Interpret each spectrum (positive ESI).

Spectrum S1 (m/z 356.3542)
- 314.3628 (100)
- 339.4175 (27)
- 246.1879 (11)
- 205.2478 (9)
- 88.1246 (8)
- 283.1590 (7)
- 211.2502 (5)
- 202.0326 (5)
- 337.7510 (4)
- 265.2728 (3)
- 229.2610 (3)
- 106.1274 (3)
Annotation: The ion is C22H46NO2+. Much of the strong signal is not assigned to this ion. Retention time: 742 s.

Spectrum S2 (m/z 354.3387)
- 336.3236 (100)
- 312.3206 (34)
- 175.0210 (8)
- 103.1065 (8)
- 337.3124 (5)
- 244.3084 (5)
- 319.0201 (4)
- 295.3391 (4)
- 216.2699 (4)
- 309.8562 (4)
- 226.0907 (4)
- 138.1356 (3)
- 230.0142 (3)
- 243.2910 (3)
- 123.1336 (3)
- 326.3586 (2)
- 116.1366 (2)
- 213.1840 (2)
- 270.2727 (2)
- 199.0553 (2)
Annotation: Best ion formula, uncertain: C22H44NO2+. Retention time: 755 s.

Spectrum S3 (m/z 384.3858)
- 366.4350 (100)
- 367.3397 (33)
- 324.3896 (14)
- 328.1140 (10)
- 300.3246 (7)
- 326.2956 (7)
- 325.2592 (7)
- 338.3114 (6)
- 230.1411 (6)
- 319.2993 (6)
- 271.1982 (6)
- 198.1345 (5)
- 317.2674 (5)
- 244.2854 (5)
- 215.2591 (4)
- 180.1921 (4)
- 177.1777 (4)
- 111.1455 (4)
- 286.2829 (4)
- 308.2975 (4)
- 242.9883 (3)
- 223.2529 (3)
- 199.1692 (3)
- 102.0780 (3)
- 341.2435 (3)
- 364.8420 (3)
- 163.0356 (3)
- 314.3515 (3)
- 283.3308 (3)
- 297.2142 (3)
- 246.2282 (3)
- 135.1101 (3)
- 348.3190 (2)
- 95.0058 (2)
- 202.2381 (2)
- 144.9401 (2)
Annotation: Best ion formula, uncertain: C24H50NO2+. Much of the strong signal is not assigned to this ion. Retention time: 758 s.

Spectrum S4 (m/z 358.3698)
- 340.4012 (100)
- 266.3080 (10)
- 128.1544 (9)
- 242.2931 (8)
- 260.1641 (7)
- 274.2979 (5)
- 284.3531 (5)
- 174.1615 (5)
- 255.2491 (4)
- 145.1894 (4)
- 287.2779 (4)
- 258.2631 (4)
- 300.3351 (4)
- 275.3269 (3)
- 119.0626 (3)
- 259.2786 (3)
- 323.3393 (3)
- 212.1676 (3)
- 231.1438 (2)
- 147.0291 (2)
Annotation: Best ion formula, uncertain: C22H48NO2+. Much of the strong signal is not assigned to this ion. Retention time: 742 s.

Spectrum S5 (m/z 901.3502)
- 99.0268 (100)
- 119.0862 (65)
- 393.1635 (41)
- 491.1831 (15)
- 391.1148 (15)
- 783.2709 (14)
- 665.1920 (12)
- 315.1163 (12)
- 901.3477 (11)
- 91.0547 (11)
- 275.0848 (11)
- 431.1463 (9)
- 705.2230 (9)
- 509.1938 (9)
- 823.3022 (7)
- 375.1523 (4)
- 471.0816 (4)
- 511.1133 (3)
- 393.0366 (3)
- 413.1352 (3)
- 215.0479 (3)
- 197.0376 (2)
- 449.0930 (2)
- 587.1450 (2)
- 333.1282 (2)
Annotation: Fragments with one fitting formula: 119.0862 C9H11+, 91.0547 C7H7+. Retention time: 759 s.

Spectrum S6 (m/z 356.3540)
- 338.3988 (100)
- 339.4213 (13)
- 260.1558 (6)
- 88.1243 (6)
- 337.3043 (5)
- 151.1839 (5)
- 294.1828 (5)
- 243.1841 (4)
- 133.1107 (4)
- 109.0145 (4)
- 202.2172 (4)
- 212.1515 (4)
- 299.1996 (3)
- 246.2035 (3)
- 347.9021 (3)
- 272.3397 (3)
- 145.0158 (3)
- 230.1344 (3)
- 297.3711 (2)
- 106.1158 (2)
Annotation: Best ion formula, uncertain: C22H46NO2+. Much of the strong signal is not assigned to this ion. Retention time: 762 s.

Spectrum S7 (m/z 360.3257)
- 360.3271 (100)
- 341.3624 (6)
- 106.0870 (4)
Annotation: Best ion formula, uncertain: C22H43NNaO+. Another ion of the same compound would help confirm this. Retention time: 760 s.

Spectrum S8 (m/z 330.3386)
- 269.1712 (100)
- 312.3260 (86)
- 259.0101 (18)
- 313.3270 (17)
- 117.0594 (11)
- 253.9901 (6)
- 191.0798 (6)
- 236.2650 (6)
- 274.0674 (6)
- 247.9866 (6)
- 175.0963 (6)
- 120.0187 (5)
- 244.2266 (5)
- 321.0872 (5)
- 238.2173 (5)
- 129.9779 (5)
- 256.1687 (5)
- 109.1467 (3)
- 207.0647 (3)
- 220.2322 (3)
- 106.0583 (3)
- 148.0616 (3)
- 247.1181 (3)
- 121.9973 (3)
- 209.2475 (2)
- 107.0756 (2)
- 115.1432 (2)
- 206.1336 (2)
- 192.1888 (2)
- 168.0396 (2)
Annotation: Best ion formula, uncertain: C20H44NO2+. Much of the strong signal is not assigned to this ion. Retention time: 747 s.

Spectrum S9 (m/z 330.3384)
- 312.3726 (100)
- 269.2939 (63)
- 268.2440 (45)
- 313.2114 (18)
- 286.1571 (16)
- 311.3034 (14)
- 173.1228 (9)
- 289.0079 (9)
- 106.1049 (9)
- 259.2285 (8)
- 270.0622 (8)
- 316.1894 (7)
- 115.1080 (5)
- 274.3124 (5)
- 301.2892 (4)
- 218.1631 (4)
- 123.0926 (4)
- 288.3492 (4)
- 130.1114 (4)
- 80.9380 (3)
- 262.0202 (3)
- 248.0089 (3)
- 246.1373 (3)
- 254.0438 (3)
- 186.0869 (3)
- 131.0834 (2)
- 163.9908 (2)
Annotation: Best ion formula, uncertain: C20H44NO2+. Much of the strong signal is not assigned to this ion. Retention time: 757 s.

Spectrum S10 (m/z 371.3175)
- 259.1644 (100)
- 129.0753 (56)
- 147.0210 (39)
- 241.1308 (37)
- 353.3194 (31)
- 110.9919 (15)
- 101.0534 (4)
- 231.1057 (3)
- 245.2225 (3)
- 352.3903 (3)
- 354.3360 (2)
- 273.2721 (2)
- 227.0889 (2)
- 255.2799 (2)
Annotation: The ion is C22H43O4+. This scan alone may not settle the call. Much of the strong signal is not assigned to this ion. Retention time: 739 s.

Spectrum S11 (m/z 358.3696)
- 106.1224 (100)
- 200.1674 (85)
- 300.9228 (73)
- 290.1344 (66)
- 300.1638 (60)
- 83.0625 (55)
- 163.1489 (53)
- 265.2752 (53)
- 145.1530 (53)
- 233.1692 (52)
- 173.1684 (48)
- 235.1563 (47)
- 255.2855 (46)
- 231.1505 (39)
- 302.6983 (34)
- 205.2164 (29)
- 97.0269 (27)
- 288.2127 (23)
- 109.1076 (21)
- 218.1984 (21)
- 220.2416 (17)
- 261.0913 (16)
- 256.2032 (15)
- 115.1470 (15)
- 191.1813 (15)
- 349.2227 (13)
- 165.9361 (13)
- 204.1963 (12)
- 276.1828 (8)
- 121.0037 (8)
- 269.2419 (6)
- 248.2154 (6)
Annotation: Best ion formula, uncertain: C22H48NO2+. Much of the strong signal is not assigned to this ion. Retention time: 752 s.

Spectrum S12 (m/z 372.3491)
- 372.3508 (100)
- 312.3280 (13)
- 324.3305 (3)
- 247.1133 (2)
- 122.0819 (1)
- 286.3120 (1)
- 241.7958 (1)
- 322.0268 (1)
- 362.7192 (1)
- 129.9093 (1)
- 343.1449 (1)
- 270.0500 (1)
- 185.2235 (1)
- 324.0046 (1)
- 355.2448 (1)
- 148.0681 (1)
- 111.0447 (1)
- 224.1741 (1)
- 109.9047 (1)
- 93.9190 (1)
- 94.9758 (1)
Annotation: The ion is C22H46NO3+. This scan alone may not settle the call. Confidence 0.91. Retention time: 755 s.
Assigned peaks: 111.0447: C6H7O2+ | 122.0819: C4H12NO3+ | 286.3120: C18H40NO+ loss of C4H6O2 | 312.3280: C20H42NO+ loss of C2H4O2 | 372.3508: C22H46NO3+ precursor

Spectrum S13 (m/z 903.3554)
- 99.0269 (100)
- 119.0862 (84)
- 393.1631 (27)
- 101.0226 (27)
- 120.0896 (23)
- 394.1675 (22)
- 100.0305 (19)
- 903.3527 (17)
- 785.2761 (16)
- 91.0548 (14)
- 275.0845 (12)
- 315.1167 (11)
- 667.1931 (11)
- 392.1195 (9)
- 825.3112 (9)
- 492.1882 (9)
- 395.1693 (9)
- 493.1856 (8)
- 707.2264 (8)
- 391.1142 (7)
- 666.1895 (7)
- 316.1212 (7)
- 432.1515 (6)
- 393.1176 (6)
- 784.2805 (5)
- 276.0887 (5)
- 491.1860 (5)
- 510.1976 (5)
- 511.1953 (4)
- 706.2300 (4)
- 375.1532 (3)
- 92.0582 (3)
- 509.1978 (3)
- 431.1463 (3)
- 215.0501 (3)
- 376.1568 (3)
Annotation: Fragments with one fitting formula: 119.0862 C9H11+, 91.0548 C7H7+. Retention time: 764 s.

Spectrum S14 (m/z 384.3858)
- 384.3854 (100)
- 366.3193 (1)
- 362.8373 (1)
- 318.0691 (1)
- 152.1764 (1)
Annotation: The ion is C24H50NO2+. Retention time: 758 s.

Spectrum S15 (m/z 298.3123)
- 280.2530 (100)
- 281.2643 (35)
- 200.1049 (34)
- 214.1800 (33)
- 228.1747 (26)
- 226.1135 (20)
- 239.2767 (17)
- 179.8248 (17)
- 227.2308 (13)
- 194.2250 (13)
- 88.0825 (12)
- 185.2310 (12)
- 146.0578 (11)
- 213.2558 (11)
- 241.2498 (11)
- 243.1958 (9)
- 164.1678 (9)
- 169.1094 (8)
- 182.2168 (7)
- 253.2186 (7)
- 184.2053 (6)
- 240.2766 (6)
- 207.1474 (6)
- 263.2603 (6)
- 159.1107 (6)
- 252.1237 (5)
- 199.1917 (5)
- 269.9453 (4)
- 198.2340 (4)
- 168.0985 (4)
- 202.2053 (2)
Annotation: Best ion formula, uncertain: C19H40NO+. Much of the strong signal is not assigned to this ion. Retention time: 748 s.

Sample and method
Sample origin: Homo sapiens
Mass spectrometer: LTQ Orbitrap Velos
Material: cells
Treatment: viral protein NSP9 plasmid
Time: 48 h
Strain: HEK293T
Data set: A global lipid map reveals host dependency factors conserved across SARS-CoV-2 variants
Repository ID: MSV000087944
